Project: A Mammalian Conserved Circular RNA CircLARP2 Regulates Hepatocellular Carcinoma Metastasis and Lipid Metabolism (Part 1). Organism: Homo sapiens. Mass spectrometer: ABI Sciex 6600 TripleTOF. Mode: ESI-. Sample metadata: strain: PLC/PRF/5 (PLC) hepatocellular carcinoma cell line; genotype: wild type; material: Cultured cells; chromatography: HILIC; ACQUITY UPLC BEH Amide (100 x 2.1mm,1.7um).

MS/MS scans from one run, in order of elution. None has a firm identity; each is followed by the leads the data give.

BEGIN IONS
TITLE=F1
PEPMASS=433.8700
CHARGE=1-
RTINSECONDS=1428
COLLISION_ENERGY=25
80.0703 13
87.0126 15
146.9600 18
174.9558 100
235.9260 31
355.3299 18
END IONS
Likely inorganic or metal-containing ion.

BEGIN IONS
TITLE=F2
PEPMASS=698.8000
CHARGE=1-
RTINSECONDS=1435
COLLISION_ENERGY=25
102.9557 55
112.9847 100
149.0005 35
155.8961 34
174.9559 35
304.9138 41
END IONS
Likely inorganic or metal-containing ion.

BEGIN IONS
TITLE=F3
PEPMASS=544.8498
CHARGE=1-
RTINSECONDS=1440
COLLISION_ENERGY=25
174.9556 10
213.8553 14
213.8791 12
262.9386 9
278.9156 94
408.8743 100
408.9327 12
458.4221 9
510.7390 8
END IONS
Likely inorganic or metal-containing ion.
